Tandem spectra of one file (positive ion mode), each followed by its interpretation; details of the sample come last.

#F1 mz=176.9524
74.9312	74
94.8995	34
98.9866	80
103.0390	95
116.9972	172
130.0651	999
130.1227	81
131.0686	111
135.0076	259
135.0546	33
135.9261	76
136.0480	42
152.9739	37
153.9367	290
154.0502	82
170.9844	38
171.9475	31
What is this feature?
No formula scored well. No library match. tR 389 s.

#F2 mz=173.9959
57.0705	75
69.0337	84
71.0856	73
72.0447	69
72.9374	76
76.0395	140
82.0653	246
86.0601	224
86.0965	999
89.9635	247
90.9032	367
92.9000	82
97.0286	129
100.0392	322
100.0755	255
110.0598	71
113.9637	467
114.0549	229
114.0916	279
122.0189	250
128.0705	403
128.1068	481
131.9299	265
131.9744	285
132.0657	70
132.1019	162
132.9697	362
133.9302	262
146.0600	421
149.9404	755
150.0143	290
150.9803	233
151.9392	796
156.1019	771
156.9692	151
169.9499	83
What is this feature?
Precursor loses NH3 to 156.9692. By mass alone: 97.0286 C5H5O2+, 69.0337 C4H5O+. No formula scored well. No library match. tR 389 s.

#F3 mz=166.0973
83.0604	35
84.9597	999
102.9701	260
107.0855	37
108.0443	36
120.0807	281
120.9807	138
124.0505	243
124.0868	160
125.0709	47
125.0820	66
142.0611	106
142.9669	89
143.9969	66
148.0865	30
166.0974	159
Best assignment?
Best ion formula, uncertain: C8H12N3O+. This scan alone may not settle the call. Much of the strong signal is not assigned to this ion. tR 390 s.

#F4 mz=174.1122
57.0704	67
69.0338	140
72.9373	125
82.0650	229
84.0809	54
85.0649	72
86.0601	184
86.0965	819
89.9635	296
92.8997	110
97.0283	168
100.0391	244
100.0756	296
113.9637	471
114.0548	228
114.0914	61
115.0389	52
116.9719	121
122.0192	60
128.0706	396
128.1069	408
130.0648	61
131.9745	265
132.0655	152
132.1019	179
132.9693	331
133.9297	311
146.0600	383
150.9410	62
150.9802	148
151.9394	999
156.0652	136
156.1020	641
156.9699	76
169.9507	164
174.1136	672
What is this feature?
Likely formula C8H15NO3 ([M+H]+, ion C8H16NO3+). tR 393 s.
Fragment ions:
174.1136 C8H16NO3+ precursor
156.1020 C8H14NO2+ (H2O lost)
132.1019 C6H14NO2+ (C2H2O lost)
132.0655 C5H10NO3+ (C3H6 lost)
128.1069 C7H14NO+ (CH2O2 lost)
128.0706 C6H10NO2+ (C2H6O lost)
115.0389 C5H7O3+ (C3H9N lost)
114.0914 C6H12NO+ (C2H4O2 lost)
114.0548 C5H8NO2+ (C3H8O lost)
100.0756 C5H10NO+ (C3H6O2 lost)
100.0391 C4H6NO2+ (C4H10O lost)
97.0283 C5H5O2+ (C3H11NO lost)
86.0965 C5H12N+ (C3H4O3 lost)
86.0601 C4H8NO+ (C4H8O2 lost)
85.0649 C5H9O+ (C3H7NO2 lost)
84.0809 C5H10N+ (C3H6O3 lost)
82.0650 C5H8N+ (C3H8O3 lost)
69.0338 C4H5O+
57.0704 C4H9+
Ranked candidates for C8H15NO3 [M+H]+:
N-acetyl-l-leucine, CC(=O)NC(CC(C)C)C(=O)O: 0.16
N-Acetyl-allo-isoleucine, CCC(C)C(NC(C)=O)C(=O)O: 0.04
N-acetyl-d-norleucine, CCCCC(NC(C)=O)C(=O)O: 0.04
something else: 0.76

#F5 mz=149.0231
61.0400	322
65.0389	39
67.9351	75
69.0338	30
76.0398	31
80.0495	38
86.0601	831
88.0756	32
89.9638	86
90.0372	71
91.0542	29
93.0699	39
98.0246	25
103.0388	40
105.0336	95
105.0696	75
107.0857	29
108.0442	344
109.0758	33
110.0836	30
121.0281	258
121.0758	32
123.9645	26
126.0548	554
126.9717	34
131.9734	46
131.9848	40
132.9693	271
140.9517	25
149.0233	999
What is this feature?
Best ion formula, uncertain: C8H5O3+. This scan alone may not settle the call. tR 394 s.

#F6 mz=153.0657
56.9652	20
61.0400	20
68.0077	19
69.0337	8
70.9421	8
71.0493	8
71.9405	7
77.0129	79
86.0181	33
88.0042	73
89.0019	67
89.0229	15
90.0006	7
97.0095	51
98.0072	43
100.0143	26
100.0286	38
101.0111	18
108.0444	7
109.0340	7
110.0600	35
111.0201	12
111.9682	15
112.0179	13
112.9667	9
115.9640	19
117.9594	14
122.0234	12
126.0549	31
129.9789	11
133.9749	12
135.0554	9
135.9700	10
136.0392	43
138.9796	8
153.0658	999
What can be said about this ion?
Likely N1-Methyl-2-pyridone-5-carboxamide, Cn1cc(C(N)=O)ccc1=O (C7H8N2O2, [M+H]+). tR 395 s.

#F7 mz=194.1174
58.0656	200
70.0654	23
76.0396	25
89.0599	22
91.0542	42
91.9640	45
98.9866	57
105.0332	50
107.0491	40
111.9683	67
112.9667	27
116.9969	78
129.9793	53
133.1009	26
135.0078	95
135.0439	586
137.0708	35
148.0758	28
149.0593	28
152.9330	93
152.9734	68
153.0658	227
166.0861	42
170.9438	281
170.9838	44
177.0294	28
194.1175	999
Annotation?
The ion is C11H16NO2+. tR 396 s.

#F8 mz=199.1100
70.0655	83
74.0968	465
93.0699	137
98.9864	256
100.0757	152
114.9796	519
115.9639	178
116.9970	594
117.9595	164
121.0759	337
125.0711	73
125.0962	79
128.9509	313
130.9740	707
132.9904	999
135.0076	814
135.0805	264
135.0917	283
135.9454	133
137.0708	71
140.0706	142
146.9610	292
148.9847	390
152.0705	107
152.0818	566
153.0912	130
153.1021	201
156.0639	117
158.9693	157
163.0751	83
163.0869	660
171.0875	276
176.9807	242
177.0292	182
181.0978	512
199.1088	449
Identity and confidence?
By mass alone: 135.0805 C9H11O+, 125.0962 C8H13O+, 93.0699 C7H9+, 74.0968 C4H12N+, 70.0655 C4H8N+. No formula scored well. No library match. tR 396 s.

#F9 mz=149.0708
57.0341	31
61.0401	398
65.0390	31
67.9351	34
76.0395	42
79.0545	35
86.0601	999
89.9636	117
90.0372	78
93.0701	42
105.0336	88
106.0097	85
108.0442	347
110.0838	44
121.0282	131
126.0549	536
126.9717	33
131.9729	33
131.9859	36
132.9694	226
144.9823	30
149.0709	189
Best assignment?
Best ion formula, uncertain: C8H9N2O+. tR 397 s.

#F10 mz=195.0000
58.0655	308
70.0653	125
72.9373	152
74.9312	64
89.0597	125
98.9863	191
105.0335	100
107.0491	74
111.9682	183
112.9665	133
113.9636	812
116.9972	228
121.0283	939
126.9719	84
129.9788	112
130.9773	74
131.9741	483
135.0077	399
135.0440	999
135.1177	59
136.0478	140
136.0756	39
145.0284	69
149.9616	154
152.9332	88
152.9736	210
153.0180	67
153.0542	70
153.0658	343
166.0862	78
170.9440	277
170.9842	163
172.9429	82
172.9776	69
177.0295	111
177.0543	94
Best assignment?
No formula scored well. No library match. tR 398 s.

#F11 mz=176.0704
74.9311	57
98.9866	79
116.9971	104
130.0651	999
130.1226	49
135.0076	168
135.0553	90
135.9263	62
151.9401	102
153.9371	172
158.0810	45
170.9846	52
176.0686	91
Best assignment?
Likely Indole-3-acetic acid, O=C(O)Cc1c[nH]c2ccccc12 (C10H9NO2, [M+H]+). Likely class: Indoles and derivatives. tR 400 s.
Fragment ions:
176.0686 C10H10NO2+ precursor
130.0651 C9H8N+ indolylmethyl (quinolinium)
Ranked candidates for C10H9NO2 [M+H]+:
Indole-3-acetic acid, O=C(O)Cc1c[nH]c2ccccc12: 0.77
something else: 0.23

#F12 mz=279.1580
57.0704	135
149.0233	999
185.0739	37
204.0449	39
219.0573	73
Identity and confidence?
[M+H]+ of C16H22O4; probably Dibutyl phthalate, CCCCOC(=O)c1ccccc1C(=O)OCCCC or a near isomer. tR 400 s.
Fragment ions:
149.0233 C8H5O3+
57.0704 C4H9+
Ranked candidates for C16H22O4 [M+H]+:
Dibutyl phthalate, CCCCOC(=O)c1ccccc1C(=O)OCCCC: 0.81
Diisobutyl phthalate, CC(C)COC(=O)c1ccccc1C(=O)OCC(C)C: 0.06
something else: 0.13

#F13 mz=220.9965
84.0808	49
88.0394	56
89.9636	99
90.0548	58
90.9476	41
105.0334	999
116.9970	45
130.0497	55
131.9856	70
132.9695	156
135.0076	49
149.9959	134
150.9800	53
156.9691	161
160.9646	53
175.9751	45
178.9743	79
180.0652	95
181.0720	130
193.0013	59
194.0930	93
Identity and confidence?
By mass alone: 88.0394 C3H6NO2+. No formula scored well. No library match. tR 401 s.

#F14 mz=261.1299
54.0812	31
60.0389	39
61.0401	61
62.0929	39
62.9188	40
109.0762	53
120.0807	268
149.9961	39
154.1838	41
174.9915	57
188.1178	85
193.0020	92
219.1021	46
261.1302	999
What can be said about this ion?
No formula scored well. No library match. tR 401 s.

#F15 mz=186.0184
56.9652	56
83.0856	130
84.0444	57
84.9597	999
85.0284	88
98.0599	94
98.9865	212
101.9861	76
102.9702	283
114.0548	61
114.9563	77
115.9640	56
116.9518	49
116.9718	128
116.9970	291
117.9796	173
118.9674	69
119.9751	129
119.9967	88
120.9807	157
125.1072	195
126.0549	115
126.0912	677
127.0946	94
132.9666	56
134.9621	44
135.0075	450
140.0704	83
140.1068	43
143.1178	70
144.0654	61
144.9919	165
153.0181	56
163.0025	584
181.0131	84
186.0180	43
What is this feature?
Likely inorganic or metal-containing ion. This scan alone may not settle the call. tR 402 s.

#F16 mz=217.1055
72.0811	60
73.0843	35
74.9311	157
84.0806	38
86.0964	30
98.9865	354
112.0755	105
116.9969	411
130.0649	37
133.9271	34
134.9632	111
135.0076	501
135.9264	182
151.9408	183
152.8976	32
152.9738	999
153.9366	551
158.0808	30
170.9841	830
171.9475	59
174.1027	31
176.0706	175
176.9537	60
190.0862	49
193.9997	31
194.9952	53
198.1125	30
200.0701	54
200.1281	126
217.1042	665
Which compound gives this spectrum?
Likely inorganic or metal-containing ion. This scan alone may not settle the call. tR 402 s.

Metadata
Sample origin: Homo sapiens
Instrument: Q Exactive
Study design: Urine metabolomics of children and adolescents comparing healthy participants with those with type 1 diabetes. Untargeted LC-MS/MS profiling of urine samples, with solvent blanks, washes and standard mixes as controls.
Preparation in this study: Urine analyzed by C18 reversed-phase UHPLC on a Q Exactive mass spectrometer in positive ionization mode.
Material: urine
Clinical group: type 1 diabetes
Method: C18 RP-UHPLC positive mode, Q Exactive
Project: SEED Grants - - Urine
Keywords: GNPS, Urine, SEED Grants, Metabolomics
